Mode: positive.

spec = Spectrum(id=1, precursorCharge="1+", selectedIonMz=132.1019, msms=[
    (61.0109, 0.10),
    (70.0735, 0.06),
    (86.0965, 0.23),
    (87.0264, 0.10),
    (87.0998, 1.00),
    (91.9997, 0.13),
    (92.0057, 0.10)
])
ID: Likely formula C6H13NO2 ([M+H]+, ion C6H14NO2+). Much of the strong signal is not assigned to this ion. RT 9.7 min. Energy setting: 53.

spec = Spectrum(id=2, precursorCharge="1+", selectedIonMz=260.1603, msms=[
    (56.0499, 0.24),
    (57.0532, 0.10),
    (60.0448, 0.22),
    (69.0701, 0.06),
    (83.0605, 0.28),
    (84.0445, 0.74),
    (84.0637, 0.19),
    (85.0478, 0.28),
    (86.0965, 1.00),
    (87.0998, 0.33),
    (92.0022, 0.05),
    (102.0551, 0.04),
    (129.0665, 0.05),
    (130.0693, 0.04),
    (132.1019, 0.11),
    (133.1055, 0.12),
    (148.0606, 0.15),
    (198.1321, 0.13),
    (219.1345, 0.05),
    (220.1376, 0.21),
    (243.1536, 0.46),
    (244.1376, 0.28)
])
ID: Likely formula C11H21N3O4 ([M+H]+, ion C11H22N3O4+). A better scan would help confirm this. Confidence 0.93. RT 9.8 min. Energy setting: 53.
Structure candidates for C11H21N3O4 [M+H]+, most likely first: Gln-Ile, CCC(C)C(NC(=O)C(N)CCC(N)=O)C(=O)O: 0.09; Gln-Leu, CC(C)CC(NC(=O)C(N)CCC(N)=O)C(=O)O: 0.05; not listed: 0.86
Peak assignments: 56.0499 C3H6N+; 60.0448 C2H6NO+; 69.0701 C5H9+; 83.0605 C4H7N2+; 84.0445 C4H6NO+; 86.0965 C5H12N+; 129.0665 C5H9N2O2+; 132.1019 C6H14NO2+; 148.0606 C5H10NO4+; 219.1345 C9H19N2O4+ (loss of C2H3N)

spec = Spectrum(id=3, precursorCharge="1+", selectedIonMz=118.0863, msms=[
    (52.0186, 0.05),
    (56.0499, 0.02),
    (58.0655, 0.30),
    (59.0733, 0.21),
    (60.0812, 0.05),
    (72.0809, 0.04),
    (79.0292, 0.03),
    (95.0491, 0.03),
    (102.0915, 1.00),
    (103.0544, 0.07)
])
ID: Composition C5H12NO2+; not identified further. RT 9.8 min. Energy setting: 53.

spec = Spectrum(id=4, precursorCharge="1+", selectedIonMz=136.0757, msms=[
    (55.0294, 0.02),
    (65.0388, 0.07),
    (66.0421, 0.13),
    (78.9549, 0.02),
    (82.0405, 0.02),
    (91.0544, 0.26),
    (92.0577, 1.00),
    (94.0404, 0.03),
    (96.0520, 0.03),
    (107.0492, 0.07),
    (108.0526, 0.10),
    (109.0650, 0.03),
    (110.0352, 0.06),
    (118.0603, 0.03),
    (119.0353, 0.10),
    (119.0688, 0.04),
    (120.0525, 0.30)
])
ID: Composition C8H10NO+; not identified further. Much of the strong signal is not assigned to this ion. RT 9.9 min. Energy setting: 53.

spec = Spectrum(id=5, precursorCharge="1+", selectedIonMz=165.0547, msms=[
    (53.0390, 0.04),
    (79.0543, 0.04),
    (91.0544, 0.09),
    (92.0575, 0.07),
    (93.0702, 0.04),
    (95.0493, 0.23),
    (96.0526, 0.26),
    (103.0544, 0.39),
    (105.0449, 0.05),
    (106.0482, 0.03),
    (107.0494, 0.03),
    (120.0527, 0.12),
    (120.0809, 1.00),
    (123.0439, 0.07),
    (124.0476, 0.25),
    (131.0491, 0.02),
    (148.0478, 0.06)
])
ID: Small ions: 123.0439 C7H7O2+, 105.0449 C6H5N2+, 103.0544 C8H7+, 95.0493 C6H7O+, 91.0544 C7H7+. RT 9.9 min. Energy setting: 53.

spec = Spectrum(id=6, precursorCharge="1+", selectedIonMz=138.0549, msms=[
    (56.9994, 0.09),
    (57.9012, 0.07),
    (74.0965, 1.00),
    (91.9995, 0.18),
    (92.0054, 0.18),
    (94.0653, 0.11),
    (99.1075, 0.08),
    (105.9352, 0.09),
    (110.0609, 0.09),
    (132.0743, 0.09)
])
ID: Ion formula probably C7H8NO2+. A better scan would help confirm this. Much of the strong signal is not assigned to this ion. RT 10.0 min. Energy setting: 53.

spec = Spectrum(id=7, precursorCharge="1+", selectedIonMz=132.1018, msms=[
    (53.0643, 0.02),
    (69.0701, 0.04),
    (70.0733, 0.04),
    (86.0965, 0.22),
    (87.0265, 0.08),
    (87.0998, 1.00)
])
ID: Likely formula C6H13NO2 ([M+H]+, ion C6H14NO2+). Much of the strong signal is not assigned to this ion. RT 10.1 min. Energy setting: 53.

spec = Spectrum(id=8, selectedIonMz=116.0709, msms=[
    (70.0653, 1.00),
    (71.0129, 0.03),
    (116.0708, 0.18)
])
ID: Likely formula C5H9NO2 ([M+H]+, ion C5H10NO2+). Confidence 0.71. RT 10.1 min. Energy setting: 53.
Structure candidates for C5H9NO2 [M+H]+, most likely first: Proline, O=C(O)C1CCCN1: 0.34; not listed: 0.66
Peak assignments: 70.0653 C4H8N+ (loss of CH2O2); 116.0708 C5H10NO2+ (precursor)

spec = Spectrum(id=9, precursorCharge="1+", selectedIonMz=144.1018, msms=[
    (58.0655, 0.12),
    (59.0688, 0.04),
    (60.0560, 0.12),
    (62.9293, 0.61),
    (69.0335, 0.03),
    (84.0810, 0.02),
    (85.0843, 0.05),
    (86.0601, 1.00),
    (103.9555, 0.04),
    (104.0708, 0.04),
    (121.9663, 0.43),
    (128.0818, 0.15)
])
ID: Composition C7H14NO2+; not identified further. RT 10.1 min. Energy setting: 53.

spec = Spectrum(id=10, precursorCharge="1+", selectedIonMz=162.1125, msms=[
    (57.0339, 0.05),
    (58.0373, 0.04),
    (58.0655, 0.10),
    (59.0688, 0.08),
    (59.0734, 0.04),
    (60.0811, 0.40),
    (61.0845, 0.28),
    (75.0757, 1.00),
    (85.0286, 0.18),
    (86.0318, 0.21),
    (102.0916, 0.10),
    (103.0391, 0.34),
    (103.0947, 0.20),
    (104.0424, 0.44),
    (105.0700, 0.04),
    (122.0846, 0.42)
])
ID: Composition C7H16NO3+; not identified further. Much of the strong signal is not assigned to this ion. RT 10.3 min. Energy setting: 53.

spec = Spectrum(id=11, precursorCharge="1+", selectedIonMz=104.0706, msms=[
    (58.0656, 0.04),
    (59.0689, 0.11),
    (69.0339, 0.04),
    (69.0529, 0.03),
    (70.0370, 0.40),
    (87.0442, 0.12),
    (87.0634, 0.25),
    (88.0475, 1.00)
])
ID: Composition C4H10NO2+; not identified further. Much of the strong signal is not assigned to this ion. RT 10.3 min. Energy setting: 53.

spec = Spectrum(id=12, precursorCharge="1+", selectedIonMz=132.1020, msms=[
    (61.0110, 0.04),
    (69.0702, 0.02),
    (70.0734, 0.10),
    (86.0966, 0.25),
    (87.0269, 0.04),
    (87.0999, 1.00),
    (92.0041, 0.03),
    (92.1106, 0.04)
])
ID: Likely formula C6H13NO2 ([M+H]+, ion C6H14NO2+). Much of the strong signal is not assigned to this ion. RT 10.4 min. Energy setting: 53.

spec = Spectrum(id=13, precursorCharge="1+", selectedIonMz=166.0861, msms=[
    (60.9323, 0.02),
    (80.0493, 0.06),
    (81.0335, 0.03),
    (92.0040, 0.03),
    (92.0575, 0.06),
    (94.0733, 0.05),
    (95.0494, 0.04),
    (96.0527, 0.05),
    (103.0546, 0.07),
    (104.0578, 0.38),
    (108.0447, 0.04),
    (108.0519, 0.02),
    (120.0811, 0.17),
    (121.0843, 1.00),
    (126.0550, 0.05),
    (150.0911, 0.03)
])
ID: Composition C9H12NO2+; not identified further. Much of the strong signal is not assigned to this ion. RT 10.4 min. Energy setting: 53.

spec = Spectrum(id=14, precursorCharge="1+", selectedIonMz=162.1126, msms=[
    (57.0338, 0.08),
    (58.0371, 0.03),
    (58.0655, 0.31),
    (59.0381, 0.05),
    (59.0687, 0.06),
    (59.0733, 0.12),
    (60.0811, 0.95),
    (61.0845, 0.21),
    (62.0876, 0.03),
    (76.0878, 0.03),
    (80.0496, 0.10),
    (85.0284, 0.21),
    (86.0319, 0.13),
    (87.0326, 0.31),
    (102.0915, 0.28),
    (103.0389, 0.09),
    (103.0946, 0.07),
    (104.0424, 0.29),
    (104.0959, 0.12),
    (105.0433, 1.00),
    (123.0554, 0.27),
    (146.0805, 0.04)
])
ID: Composition C7H16NO3+; not identified further. Confidence 1.00. RT 10.5 min. Energy setting: 53.
Peak assignments: 57.0338 C3H5O+; 58.0655 C3H8N+; 60.0811 C3H10N+; 80.0496 C5H6N+ (loss of C2H10O3); 85.0284 C4H5O2+ (loss of C3H11NO); 102.0915 C5H12NO+ (loss of C2H4O2); 103.0389 C4H7O3+ (loss of C3H9N); 146.0805 C6H12NO3+ (loss of CH4)

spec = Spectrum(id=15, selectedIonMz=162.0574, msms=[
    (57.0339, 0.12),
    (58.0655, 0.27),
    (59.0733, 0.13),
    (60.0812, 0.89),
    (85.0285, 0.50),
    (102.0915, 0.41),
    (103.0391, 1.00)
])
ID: Small ions: 102.0915 C5H12NO+, 85.0285 C4H5O2+, 60.0812 C3H10N+, 58.0655 C3H8N+, 57.0339 C3H5O+. The spectrum may be mixed. RT 10.6 min. Energy setting: 53.

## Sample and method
Sample origin: Mus musculus
Mass spectrometer: Thermo Q Exactive Orbitrap
Study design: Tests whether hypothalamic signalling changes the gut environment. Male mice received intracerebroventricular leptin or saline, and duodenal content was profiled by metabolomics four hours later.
Material: duodenum intestinal content
Sample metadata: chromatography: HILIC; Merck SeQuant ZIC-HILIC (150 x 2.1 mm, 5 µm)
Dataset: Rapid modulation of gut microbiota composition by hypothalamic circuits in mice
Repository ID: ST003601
